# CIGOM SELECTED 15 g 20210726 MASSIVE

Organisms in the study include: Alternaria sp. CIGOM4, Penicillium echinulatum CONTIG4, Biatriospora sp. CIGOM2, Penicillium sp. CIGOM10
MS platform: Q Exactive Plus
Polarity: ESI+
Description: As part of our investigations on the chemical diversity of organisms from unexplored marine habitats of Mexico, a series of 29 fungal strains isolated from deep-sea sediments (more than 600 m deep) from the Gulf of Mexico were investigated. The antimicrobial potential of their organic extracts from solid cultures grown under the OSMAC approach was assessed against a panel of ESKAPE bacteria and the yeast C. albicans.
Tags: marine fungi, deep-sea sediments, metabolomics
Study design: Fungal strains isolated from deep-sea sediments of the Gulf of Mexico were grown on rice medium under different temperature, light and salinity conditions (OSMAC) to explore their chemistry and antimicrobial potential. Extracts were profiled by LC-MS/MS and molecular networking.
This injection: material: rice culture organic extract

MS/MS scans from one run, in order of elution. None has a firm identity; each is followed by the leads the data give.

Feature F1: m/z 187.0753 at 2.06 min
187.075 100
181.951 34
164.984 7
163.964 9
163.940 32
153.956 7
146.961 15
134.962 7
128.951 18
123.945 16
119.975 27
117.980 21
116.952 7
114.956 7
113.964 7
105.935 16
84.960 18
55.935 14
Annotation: Likely inorganic or metal-containing ion.

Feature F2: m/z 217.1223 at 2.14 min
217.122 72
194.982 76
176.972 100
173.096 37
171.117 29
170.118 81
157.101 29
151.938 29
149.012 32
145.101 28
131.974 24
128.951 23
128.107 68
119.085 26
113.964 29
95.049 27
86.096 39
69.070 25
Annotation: Neutral losses: CH2O2 to 171.117, C2H4O2 to 157.101. Fragments with one fitting formula: 171.117 C13H15+, 157.101 C12H13+, 145.101 C11H13+, 119.085 C9H11+, 95.049 C6H7O+, 86.096 C5H12N+, 69.070 C5H9+. Commonly read as 86.096 (leucine or isoleucine immonium), though other structures fit.

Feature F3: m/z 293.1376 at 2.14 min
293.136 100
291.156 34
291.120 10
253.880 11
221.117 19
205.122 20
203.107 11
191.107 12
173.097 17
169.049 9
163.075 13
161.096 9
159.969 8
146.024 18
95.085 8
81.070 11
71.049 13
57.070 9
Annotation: Neutral losses: C5H8O4 to 161.096. Fragments with one fitting formula: 95.085 C7H11+, 81.070 C6H9+, 71.049 C4H7O+, 57.070 C4H9+.

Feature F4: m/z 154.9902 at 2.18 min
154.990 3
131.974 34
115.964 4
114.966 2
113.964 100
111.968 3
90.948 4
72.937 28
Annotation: Likely inorganic or metal-containing ion.

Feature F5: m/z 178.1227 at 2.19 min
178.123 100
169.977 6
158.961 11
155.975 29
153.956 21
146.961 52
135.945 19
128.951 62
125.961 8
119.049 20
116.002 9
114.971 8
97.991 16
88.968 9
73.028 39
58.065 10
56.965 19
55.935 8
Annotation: The ion is C11H16NO+. Much of the strong signal is not assigned to this ion.

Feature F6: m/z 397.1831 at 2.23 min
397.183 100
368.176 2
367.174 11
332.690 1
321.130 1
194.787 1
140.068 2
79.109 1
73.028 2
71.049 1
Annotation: Ion formula probably C18H30NaO8+.

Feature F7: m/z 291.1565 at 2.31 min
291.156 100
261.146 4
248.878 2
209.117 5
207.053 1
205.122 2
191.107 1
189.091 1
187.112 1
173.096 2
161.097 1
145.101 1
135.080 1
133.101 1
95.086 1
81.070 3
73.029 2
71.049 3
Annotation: Neutral losses: CH2O to 261.146. Fragments with one fitting formula: 135.080 C9H11O+, 133.101 C10H13+, 95.086 C7H11+, 81.070 C6H9+, 73.029 C3H5O2+, 71.049 C4H7O+.

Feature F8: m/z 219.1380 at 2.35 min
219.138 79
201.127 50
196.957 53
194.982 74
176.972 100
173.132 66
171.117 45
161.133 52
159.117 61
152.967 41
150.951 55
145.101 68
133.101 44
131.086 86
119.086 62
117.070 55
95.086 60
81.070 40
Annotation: The ion is C14H19O2+.
Assigned peaks: m/z 219.138 C14H19O2+ (precursor); m/z 201.127 C14H17O+; m/z 173.132 C13H17+; m/z 171.117 C13H15+; m/z 161.133 C12H17+; m/z 159.117 C12H15+; m/z 145.101 C11H13+; m/z 133.101 C10H13+; m/z 131.086 C10H11+; m/z 119.086 C9H11+; m/z 117.070 C9H9+; m/z 95.086 C7H11+; m/z 81.070 C6H9+

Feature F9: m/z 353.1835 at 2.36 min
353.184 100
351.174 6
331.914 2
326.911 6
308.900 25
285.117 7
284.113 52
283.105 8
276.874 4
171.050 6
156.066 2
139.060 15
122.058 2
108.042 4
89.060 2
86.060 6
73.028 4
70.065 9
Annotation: Likely formula C19H26N2O3 ([M+Na]+, ion C19H26N2NaO3+).
Assigned peaks: m/z 353.184 C19H26N2NaO3+ (precursor); m/z 284.113 C14H17N2NaO3+•; m/z 283.105 C14H16N2NaO3+; m/z 108.042 C4H7NNaO+; m/z 86.060 C4H8NO+; m/z 73.028 C3H5O2+; m/z 70.065 C4H8N+

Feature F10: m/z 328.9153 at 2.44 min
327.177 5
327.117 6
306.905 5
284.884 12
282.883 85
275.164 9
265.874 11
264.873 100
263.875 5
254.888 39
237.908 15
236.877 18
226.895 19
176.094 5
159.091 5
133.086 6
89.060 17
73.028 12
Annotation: Likely inorganic or metal-containing ion.

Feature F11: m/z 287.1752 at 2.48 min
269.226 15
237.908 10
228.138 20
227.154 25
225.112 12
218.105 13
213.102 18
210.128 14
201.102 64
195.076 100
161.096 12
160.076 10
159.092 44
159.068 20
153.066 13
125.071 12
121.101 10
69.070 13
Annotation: Ion formula probably C17H23N2O2+.
Assigned peaks: m/z 228.138 C15H18NO+; m/z 227.154 C15H19N2+; m/z 218.105 C12H14N2O2+•; m/z 213.102 C13H13N2O+; m/z 210.128 C15H16N+; m/z 201.102 C12H13N2O+; m/z 160.076 C10H10NO+; m/z 159.092 C10H11N2+; m/z 159.068 C10H9NO+•; m/z 153.066 C7H9N2O2+; m/z 125.071 C6H9N2O+; m/z 121.101 C9H13+; m/z 69.070 C5H9+

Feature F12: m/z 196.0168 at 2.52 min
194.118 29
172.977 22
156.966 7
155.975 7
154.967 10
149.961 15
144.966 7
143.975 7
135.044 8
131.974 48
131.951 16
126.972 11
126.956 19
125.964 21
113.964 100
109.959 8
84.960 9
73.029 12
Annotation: Likely inorganic or metal-containing ion.

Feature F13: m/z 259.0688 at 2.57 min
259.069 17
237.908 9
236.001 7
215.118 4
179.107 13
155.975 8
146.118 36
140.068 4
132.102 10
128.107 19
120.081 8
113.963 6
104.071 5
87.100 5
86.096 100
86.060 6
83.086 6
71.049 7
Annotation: Fragments with one fitting formula: 120.081 C8H10N+, 86.060 C4H8NO+, 71.049 C4H7O+.

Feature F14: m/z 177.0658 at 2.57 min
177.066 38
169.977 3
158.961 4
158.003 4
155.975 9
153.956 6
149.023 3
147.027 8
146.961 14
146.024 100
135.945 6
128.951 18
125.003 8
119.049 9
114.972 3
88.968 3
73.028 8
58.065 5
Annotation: Likely formula C9H8N2O2 ([M+H]+, ion C9H9N2O2+).
Assigned peaks: m/z 177.066 C9H9N2O2+ (precursor); m/z 119.049 C8H7O+; m/z 73.028 C3H5O2+
Structure candidates for C9H8N2O2 [M+H]+, most likely first: 31% 3-methyl-1H-quinazoline-2,4-dione, Cn1c(=O)[nH]c2ccccc2c1=O; 69% something else

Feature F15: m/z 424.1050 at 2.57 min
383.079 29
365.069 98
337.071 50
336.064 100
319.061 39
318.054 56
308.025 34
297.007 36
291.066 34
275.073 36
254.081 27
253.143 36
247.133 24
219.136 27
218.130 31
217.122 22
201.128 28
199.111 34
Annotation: Unknown.

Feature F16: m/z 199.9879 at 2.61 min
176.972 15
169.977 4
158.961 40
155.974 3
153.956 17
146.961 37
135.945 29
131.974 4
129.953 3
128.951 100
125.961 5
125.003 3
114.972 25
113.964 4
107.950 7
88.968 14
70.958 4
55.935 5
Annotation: Likely inorganic or metal-containing ion.

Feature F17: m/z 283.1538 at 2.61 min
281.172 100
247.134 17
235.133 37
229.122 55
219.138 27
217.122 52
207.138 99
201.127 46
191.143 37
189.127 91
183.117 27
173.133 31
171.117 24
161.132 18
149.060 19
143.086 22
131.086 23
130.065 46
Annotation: Likely formula C15H22O5 ([M+H]+, ion C15H23O5+).
Assigned peaks: m/z 235.133 C14H19O3+; m/z 229.122 C15H17O2+; m/z 219.138 C14H19O2+; m/z 217.122 C14H17O2+; m/z 207.138 C13H19O2+; m/z 201.127 C14H17O+; m/z 191.143 C13H19O+; m/z 189.127 C13H17O+; m/z 183.117 C14H15+; m/z 173.133 C13H17+; m/z 171.117 C13H15+; m/z 161.132 C12H17+; m/z 149.060 C9H9O2+; m/z 143.086 C11H11+; m/z 131.086 C10H11+

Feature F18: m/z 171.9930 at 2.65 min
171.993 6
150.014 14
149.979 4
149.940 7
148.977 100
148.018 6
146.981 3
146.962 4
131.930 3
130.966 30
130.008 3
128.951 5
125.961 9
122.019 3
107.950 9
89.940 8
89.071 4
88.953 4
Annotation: Likely inorganic or metal-containing ion.

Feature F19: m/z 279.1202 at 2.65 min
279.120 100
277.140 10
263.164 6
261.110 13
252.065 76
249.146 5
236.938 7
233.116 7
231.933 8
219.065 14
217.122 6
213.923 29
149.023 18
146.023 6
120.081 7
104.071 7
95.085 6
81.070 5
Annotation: Neutral losses: H2O to 261.110. Fragments with one fitting formula: 120.081 C8H10N+, 104.071 C4H10NO2+, 95.085 C7H11+, 81.070 C6H9+.

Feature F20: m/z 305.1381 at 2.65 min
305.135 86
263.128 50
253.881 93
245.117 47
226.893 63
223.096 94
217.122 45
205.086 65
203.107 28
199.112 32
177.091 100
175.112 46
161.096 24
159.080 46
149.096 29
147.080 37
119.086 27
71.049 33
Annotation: Neutral losses: C2H2O to 263.128, C2H4O2 to 245.117, C6H10O4 to 159.080. Fragments with one fitting formula: 149.096 C10H13O+, 119.086 C9H11+, 71.049 C4H7O+.

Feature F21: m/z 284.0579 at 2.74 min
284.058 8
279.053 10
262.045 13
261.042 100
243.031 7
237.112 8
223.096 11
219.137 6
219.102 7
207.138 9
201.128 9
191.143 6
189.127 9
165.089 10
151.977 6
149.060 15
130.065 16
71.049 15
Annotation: Fragments with one fitting formula: 130.065 C9H8N+, 71.049 C4H7O+. Commonly read as 130.065 (indole methylene), though other structures fit.

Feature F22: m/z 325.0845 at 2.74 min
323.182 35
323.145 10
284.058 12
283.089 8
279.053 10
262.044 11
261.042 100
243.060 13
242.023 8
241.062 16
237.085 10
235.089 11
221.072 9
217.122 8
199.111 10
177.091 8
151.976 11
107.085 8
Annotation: Fragments with one fitting formula: 107.085 C8H11+.

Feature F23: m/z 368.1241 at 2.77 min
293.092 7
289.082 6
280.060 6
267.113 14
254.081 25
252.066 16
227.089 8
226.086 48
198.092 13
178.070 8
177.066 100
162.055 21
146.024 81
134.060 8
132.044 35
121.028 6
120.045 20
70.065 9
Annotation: Likely formula C19H17N3O5 ([M+H]+, ion C19H18N3O5+).
Assigned peaks: m/z 293.092 C17H13N2O3+; m/z 289.082 C14H13N2O5+; m/z 280.060 C16H10NO4+; m/z 267.113 C16H15N2O2+; m/z 254.081 C15H12NO3+; m/z 252.066 C15H10NO3+; m/z 226.086 C14H12NO2+; m/z 198.092 C13H12NO+; m/z 177.066 C9H9N2O2+; m/z 162.055 C9H8NO2+; m/z 134.060 C8H8NO+; m/z 132.044 C8H6NO+; m/z 121.028 C7H5O2+; m/z 120.045 C7H6NO+; m/z 70.065 C4H8N+

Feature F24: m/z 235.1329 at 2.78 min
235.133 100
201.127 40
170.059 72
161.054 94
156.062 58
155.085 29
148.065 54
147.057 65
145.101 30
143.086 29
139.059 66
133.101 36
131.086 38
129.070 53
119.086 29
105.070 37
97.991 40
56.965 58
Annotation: Ion formula probably C14H19O3+.

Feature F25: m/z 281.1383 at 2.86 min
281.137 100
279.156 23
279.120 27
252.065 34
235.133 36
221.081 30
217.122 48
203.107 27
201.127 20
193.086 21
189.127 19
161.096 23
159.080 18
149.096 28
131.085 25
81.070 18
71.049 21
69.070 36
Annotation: Neutral losses: CH2O2 to 235.133, CH2O2 + H2O to 217.122, C5H8O4 to 149.096. Formula candidates: C15H21O5+, score 0.87. If right, neutral C15H20O5, [M+H]+. Under C15H21O5+: fragments: 235.133 C14H19O3+, 221.081 C12H13O4+, 217.122 C14H17O2+, 203.107 C13H15O2+, 201.127 C14H17O+, 193.086 C11H13O3+, 189.127 C13H17O+, 161.096 C11H13O+, 159.080 C11H11O+, 149.096 C10H13O+, 131.085 C10H11+, 81.070 C6H9+, 71.049 C4H7O+, 69.070 C5H9+.
